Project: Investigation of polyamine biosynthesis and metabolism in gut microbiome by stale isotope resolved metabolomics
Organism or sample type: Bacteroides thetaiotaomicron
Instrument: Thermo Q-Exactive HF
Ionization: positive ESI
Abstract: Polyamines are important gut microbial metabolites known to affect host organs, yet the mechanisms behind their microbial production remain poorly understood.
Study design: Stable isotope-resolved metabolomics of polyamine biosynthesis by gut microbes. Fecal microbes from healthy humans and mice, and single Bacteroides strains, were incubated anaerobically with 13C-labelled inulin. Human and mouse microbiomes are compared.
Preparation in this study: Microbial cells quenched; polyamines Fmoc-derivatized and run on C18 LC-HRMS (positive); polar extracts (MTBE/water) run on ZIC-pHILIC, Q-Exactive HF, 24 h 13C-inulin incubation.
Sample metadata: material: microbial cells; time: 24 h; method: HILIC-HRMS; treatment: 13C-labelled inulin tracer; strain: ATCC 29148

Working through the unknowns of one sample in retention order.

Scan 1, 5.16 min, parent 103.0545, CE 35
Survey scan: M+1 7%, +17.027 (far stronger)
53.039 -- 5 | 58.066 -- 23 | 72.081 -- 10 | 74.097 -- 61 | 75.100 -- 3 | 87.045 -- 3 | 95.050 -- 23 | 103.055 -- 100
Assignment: Ion formula probably C8H7+. The call may need more than this one scan.

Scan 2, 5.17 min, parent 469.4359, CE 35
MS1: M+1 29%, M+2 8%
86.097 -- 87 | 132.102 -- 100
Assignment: Ion formula probably C28H57N2O3+. Estimated probability 0.87.
Peaks:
  132.102: C6H14NO2+
  86.097: C5H12N+

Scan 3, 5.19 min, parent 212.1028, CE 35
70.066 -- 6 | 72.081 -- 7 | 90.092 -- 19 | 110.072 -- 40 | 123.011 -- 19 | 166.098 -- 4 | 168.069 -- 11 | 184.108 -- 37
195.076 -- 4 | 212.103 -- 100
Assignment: Mass differences fit CO to 184.108. Fragments with one fitting formula: 166.098 C8H12N3O+, 110.072 C5H8N3+, 90.092 C4H12NO+, 72.081 C4H10N+, 70.066 C4H8N+. Commonly read as 110.072 (histidine immonium), though other structures fit. The spectrum may be mixed.

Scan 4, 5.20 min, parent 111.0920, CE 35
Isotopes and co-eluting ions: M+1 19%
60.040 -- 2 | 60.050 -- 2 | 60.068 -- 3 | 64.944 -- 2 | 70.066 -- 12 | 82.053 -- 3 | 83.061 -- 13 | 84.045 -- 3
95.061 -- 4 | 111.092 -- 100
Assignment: [M]+ of C6H11N2; best candidate, uncertain: 1-Ethyl-3-methylimidazolium, CCn1cc[n+](C)c1. Estimated probability 0.53.
Ranked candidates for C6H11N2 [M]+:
  1-Ethyl-3-methylimidazolium, CCn1cc[n+](C)c1 (0.53)
  none of these (0.47)
Peaks:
  111.092: C6H11N2+ (precursor)
  95.061: C5H7N2+ (CH4 lost)
  83.061: C4H7N2+ (C2H4 lost)
  70.066: C4H8N+ (C2H3N lost)

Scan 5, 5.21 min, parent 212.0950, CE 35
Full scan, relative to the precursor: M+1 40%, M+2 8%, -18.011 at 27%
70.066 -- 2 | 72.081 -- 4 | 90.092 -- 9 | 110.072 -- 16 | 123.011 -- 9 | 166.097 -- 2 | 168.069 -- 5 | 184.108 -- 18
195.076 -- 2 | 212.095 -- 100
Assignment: Fragments with one fitting formula: 110.072 C5H8N3+, 90.092 C4H12NO+, 72.081 C4H10N+. Commonly read as 110.072 (histidine immonium), though other structures fit.

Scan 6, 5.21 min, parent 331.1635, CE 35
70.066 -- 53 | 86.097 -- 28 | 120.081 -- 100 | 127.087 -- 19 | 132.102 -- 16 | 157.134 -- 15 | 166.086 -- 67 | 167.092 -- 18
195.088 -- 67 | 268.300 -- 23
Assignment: Ion formula C18H23N2O4+; adduct and structure open. This scan alone may not settle the call. Estimated probability 0.92.
Peaks:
  166.086: C9H12NO2+
  157.134: C8H17N2O+
  132.102: C6H14NO2+
  127.087: C6H11N2O+
  120.081: C8H10N+
  86.097: C5H12N+
  70.066: C4H8N+

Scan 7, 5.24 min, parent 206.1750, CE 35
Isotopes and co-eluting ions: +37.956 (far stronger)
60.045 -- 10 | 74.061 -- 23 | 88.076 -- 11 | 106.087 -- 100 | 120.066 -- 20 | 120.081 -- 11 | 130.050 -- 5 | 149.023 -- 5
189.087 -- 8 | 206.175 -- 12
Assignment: Ion C10H24NO3+, likely [M+H]+ of C10H23NO3; structure open. Estimated probability 0.71.
Ranked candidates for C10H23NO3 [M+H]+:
  1-[bis(2-hydroxyethyl)amino]hexan-1-ol, CCCCCC(O)N(CCO)CCO (0.18)
  2-[bis(2-hydroxyethyl)amino]-2-ethylbutan-1-ol, CCC(CC)(CO)N(CCO)CCO (0.17)
  none of these (0.65)
Peaks:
  206.175: C10H24NO3+ (precursor)
  120.066: C4H10NO3+ (C6H14 lost)
  106.087: C4H12NO2+
  88.076: C4H10NO+
  74.061: C3H8NO+
  60.045: C2H6NO+

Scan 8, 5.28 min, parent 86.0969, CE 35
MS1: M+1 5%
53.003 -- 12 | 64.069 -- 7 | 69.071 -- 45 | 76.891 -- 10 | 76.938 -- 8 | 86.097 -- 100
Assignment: Mass differences fit NH3 to 69.071. Fragments with one fitting formula: 69.071 C5H9+.

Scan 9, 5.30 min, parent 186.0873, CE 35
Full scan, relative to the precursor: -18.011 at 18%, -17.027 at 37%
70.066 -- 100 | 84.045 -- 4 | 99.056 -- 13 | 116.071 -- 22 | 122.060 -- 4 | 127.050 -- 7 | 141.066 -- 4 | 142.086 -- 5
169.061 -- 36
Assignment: Ion C7H12N3O3+, likely [M+H]+ of C7H11N3O3; structure open. Estimated probability 0.70.
Peaks:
  169.061: C7H9N2O3+ (NH3 lost)
  127.050: C5H7N2O2+ (C2H5NO lost)
  116.071: C5H10NO2+ (C2H2N2O lost)
  99.056: C4H7N2O+ (C3H5NO2 lost)
  70.066: C4H8N+

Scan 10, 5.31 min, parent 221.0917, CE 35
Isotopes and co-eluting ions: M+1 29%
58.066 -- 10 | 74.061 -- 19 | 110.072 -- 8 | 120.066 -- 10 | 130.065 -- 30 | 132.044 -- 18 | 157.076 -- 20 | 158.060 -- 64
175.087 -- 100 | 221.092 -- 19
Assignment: [M+H]+ of C11H12N2O3; best candidate, uncertain: Oxindolylalanine, NC(CC1C(=O)Nc2ccccc21)C(=O)O. Estimated probability 0.61.
Ranked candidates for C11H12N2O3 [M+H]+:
  Oxindolylalanine, NC(CC1C(=O)Nc2ccccc21)C(=O)O (0.61)
  O=C(O)C1CC2c3ccccc3NOC2N1 (0.04)
  2-(3-amino-2-oxo-3,4-dihydro-1H-quinolin-4-yl)acetic acid, NC1C(=O)Nc2ccccc2C1CC(=O)O (0.04)
  O=C(O)C1CC2(O)c3ccccc3NC2N1 (0.03)
  none of these (0.28)
Peaks:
  221.092: C11H13N2O3+ (precursor)
  175.087: C10H11N2O+ (CH2O2 lost)
  158.060: C10H8NO+ (CH5NO2 lost)
  157.076: C10H9N2+ (CH2O2 + H2O lost)
  132.044: C8H6NO+ (C3H7NO2 lost)
  130.065: C9H8N+ (C2H5NO3 lost)
  74.061: C3H8NO+
  58.066: C3H8N+

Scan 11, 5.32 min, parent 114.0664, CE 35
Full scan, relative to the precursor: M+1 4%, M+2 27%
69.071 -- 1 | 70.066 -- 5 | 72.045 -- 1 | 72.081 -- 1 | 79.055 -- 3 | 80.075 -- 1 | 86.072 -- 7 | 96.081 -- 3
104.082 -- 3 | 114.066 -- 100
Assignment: Ion formula C4H8N3O+; adduct and structure open.

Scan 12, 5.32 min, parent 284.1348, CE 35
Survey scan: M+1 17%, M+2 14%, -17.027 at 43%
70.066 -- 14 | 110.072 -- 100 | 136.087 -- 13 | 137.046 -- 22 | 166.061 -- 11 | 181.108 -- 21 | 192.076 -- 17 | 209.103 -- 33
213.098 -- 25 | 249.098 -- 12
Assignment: Tentatively CC(N)C(=O)NC(Cc1cnc[nH]1)C(=O)NCC(=O)O or a related isomer (C11H17N5O4, [M+H]+). Class: Polypeptides. Estimated probability 0.61.
Ranked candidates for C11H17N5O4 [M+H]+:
  CC(N)C(=O)NC(Cc1cnc[nH]1)C(=O)NCC(=O)O (0.61)
  none of these (0.39)
Peaks:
  249.098: C11H13N4O3+ (H2O + NH3 lost)
  213.098: C8H13N4O3+ (C3H5NO lost)
  209.103: C9H13N4O2+ (C2H5NO2 lost)
  192.076: C9H10N3O2+ (C2H8N2O2 lost)
  181.108: C8H13N4O+
  166.061: C7H8N3O2+
  137.046: C5H5N4O+
  136.087: C7H10N3+
  110.072: C5H8N3+
  70.066: C4H8N+

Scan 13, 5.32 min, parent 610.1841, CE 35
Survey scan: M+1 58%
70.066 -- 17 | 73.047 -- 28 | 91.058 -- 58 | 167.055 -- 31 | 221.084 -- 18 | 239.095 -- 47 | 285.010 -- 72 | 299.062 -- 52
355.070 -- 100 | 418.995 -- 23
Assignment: Likely siloxane background ion. Estimated probability 0.95.

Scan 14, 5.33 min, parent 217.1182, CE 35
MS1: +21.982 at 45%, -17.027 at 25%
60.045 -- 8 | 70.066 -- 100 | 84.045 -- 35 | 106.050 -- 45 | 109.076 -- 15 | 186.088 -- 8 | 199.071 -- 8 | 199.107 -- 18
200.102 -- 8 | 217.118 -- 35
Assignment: Tentatively prolylthreonine, CC(O)C(NC(=O)C1CCCN1)C(=O)O or a related isomer (C9H16N2O4, [M+H]+). Class: Carboxylic acids and derivatives. Estimated probability 0.63.
Ranked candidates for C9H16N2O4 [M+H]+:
  prolylthreonine, CC(O)C(NC(=O)C1CCCN1)C(=O)O (0.63)
  CC(CO)(NC(=O)C1CCCN1)C(=O)O (0.03)
  none of these (0.34)
Peaks:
  217.118: C9H17N2O4+ (precursor)
  199.107: C9H15N2O3+ (H2O lost)
  109.076: C6H9N2+
  106.050: C3H8NO3+
  84.045: C4H6NO+
  70.066: C4H8N+
  60.045: C2H6NO+

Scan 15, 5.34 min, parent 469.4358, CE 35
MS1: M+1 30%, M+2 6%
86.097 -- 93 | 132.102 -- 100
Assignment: Ion formula probably C28H57N2O3+. Class: Carboxylic acids and derivatives. Estimated probability 0.87.
Peaks:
  132.102: C6H14NO2+
  86.097: C5H12N+

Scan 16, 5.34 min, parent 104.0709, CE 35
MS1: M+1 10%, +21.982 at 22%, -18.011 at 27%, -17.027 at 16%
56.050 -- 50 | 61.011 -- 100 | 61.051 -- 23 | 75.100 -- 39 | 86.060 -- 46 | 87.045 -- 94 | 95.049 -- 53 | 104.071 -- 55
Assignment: Ion C4H10NO2+, likely [M+H]+ of C4H9NO2; structure open.

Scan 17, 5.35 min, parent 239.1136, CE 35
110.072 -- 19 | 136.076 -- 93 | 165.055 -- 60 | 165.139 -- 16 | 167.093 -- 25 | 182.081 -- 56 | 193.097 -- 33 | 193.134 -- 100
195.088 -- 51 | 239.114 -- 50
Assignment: Ion formula probably C10H15N4O3+. Estimated probability 0.86. The spectrum may be mixed.
Peaks:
  239.114: C10H15N4O3+ (precursor)
  195.088: C8H11N4O2+ (C2H4O lost)
  182.081: C9H12NO3+ (CH3N3 lost)
  167.093: C7H11N4O+ (C3H4O2 lost)
  136.076: C8H10NO+
  110.072: C5H8N3+

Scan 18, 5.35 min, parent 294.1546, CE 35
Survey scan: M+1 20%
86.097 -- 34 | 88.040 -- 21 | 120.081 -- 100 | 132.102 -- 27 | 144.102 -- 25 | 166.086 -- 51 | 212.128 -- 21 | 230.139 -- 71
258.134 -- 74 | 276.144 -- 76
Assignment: Ion C12H24NO7+, likely [M+H]+ of C12H23NO7; structure open. Class: Carboxylic acids and derivatives. Estimated probability 0.90.
Peaks:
  276.144: C12H22NO6+ (H2O lost)
  258.134: C12H20NO5+ (2 H2O lost)
  230.139: C11H20NO4+ (CH2O2 + H2O lost)
  212.128: C11H18NO3+ (CH6O4 lost)
  166.086: C9H12NO2+
  144.102: C7H14NO2+
  132.102: C6H14NO2+
  120.081: C8H10N+
  88.040: C3H6NO2+
  86.097: C5H12N+

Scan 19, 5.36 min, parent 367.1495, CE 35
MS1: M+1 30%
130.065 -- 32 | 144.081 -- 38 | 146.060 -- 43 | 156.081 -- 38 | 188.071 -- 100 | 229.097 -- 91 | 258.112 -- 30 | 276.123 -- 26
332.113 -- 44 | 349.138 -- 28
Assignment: Likely 1-beta-D-Glucopyranosyl-L-tryptophan, NC(Cc1cn(C2OC(CO)C(O)C(O)C2O)c2ccccc12)C(=O)O or a close isomer (C17H22N2O7, [M+H]+). Estimated probability 0.82.
Ranked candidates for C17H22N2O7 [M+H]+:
  Tryptophan 2-C-mannoside, NC(Cc1c(C2OC(CO)C(O)C(O)C2O)[nH]c2ccccc12)C(=O)O (0.30)
  1-beta-D-Glucopyranosyl-L-tryptophan, NC(Cc1cn(C2OC(CO)C(O)C(O)C2O)c2ccccc12)C(=O)O (0.22)
  O=C(O)C1Cc2c([nH]c3ccccc23)C(C(O)C(O)C(O)C(O)CO)N1 (0.03)
  none of these (0.45)
Peaks:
  332.113: C17H18NO6+ (H2O + NH3 lost)
  276.123: C15H18NO4+ (C2H5NO3 lost)
  258.112: C15H16NO3+
  229.097: C13H13N2O2+
  188.071: C11H10NO2+
  156.081: C11H10N+
  146.060: C9H8NO+
  144.081: C10H10N+
  130.065: C9H8N+

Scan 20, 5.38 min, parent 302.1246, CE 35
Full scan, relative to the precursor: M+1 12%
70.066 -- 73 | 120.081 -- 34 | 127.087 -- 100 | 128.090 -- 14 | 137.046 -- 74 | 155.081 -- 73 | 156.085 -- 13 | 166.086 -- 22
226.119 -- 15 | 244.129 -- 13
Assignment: Candidate ion formulas, none certain: C14H16N5O3+ (74% of fragment height). If right, neutral C14H15N5O3, [M+H]+. Under C14H16N5O3+: assigned ions: 166.086 C9H12NO2+, 155.081 C7H11N2O2+, 137.046 C5H5N4O+, 127.087 C6H11N2O+, 120.081 C8H10N+, 70.066 C4H8N+.

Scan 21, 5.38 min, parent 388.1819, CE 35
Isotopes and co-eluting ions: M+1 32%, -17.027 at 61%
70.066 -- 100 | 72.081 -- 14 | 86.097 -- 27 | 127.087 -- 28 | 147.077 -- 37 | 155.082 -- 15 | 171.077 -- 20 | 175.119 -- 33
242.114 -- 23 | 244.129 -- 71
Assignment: Candidate ion formulas, none certain: C15H26N5O7+ (93% of fragment height). Fragments with one fitting formula: 171.077 C7H11N2O3+, 155.082 C7H11N2O2+, 147.077 C5H11N2O3+, 127.087 C6H11N2O+, 86.097 C5H12N+, 72.081 C4H10N+, 70.066 C4H8N+. Commonly read as 86.097 (leucine or isoleucine immonium), 70.066 (proline immonium), though other structures fit.

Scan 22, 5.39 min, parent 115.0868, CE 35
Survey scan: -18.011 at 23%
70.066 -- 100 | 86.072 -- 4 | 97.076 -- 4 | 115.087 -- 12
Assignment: Ion C5H11N2O+, likely [M+H]+ of C5H10N2O; structure open. Class: Carboxylic acids and derivatives. Estimated probability 0.89.
Ranked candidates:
  3-aminopiperidin-2-one, NC1CCCNC1=O as [M+H]+ (0.21)
  prolinamide, NC(=O)C1CCCN1 as [M+H]+ (0.06)
  Ornithine, NCCCC(N)C(=O)O as [M+H-H2O]+ (0.05)
  none of these (0.68)
Peaks:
  115.087: C5H11N2O+ (precursor)
  70.066: C4H8N+ (CH3NO lost)

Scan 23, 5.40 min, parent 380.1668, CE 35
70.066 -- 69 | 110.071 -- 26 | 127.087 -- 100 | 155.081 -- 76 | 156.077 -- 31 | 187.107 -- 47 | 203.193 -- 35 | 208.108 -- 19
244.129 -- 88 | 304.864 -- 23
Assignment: Fragments with one fitting formula: 156.077 C6H10N3O2+, 155.081 C7H11N2O2+, 127.087 C6H11N2O+, 110.071 C5H8N3+, 70.066 C4H8N+. Commonly read as 110.071 (histidine immonium), 70.066 (proline immonium), though other structures fit.

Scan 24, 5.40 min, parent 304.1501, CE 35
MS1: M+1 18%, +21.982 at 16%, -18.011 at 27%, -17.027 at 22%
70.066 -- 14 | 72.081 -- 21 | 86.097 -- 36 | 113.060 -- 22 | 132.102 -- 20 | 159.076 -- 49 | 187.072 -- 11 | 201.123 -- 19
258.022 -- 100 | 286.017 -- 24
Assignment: Ion C12H22N3O6+, likely [M+H]+ of C12H21N3O6; structure open. Estimated probability 0.95.
Peaks:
  201.123: C9H17N2O3+
  187.072: C7H11N2O4+
  159.076: C6H11N2O3+
  132.102: C6H14NO2+
  113.060: C6H9O2+
  86.097: C5H12N+
  72.081: C4H10N+
  70.066: C4H8N+

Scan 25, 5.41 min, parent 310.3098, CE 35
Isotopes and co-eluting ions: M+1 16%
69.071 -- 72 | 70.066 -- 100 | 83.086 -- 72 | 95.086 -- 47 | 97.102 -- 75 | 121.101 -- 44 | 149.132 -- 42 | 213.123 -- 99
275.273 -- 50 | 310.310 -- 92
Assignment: Ion formula probably C20H40NO+. Estimated probability 0.77.
Peaks:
  310.310: C20H40NO+ (precursor)
  149.132: C11H17+
  121.101: C9H13+
  97.102: C7H13+
  95.086: C7H11+
  83.086: C6H11+
  70.066: C4H8N+
  69.071: C5H9+

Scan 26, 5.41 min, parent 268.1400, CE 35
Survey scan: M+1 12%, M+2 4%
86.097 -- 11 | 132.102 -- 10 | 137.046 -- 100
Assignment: Ion C11H18N5O3+, likely [M+H]+ of C11H17N5O3; structure open. Class: Carboxylic acids and derivatives. Estimated probability 0.90.
Peaks:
  137.046: C5H5N4O+
  132.102: C6H14NO2+
  86.097: C5H12N+

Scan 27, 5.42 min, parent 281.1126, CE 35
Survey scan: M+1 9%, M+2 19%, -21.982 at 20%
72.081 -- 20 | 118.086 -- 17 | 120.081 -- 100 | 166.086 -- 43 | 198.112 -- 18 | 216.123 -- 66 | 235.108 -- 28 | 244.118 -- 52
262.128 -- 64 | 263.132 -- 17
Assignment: Likely Asp-Phe, NC(CC(=O)O)C(=O)NC(Cc1ccccc1)C(=O)O or a close isomer (C13H16N2O5, [M+H]+). Estimated probability 0.83.
Ranked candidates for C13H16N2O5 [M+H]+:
  Asp-Phe, NC(CC(=O)O)C(=O)NC(Cc1ccccc1)C(=O)O (0.49)
  none of these (0.51)
Peaks:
  235.108: C12H15N2O3+ (CH2O2 lost)
  198.112: C10H16NO3+ (C3HNO2 lost)
  166.086: C9H12NO2+
  120.081: C8H10N+
  118.086: C5H12NO2+
  72.081: C4H10N+

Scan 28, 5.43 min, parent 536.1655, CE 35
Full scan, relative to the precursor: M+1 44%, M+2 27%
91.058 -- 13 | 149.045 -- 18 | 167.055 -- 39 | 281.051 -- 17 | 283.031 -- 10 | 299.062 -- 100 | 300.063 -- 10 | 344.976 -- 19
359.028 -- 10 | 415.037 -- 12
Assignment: Fragments with one fitting formula: 149.045 C5H9O5+.

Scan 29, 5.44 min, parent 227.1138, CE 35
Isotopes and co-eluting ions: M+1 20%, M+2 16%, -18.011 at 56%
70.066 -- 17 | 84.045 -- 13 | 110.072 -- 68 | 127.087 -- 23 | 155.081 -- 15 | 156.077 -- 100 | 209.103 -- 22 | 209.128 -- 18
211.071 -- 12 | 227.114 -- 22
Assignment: Tentatively Alanylhistidine, CC(N)C(=O)NC(Cc1cnc[nH]1)C(=O)O or a related isomer (C9H14N4O3, [M+H]+). Estimated probability 0.61.
Ranked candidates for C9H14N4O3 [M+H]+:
  Alanylhistidine, CC(N)C(=O)NC(Cc1cnc[nH]1)C(=O)O (0.61)
  2,5-diamino-3-(1H-imidazol-5-yl)-4-oxohexanoic acid, CC(N)C(=O)C(c1cnc[nH]1)C(N)C(=O)O (0.06)
  none of these (0.33)
Peaks:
  227.114: C9H15N4O3+ (precursor)
  209.103: C9H13N4O2+ (H2O lost)
  156.077: C6H10N3O2+ (C3H5NO lost)
  155.081: C7H11N2O2+ (C2H4N2O lost)
  127.087: C6H11N2O+
  110.072: C5H8N3+
  84.045: C4H6NO+
  70.066: C4H8N+

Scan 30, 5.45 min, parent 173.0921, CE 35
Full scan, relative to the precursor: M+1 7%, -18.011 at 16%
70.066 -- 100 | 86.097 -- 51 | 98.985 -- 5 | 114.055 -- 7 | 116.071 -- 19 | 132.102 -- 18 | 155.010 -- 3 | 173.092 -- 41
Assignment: Likely Glycyl-L-proline, NCC(=O)N1CCCC1C(=O)O or a close isomer (C7H12N2O3, [M+H]+). Class: Carboxylic acids and derivatives. Estimated probability 0.86.
Ranked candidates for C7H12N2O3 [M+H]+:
  Glycyl-L-proline, NCC(=O)N1CCCC1C(=O)O (0.86)
  none of these (0.14)
Peaks:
  173.092: C7H13N2O3+ (precursor)
  116.071: C5H10NO2+ (C2H3NO lost)
  114.055: C5H8NO2+ (C2H5NO lost)
  86.097: C5H12N+ (C2HNO3 lost)
  70.066: C4H8N+
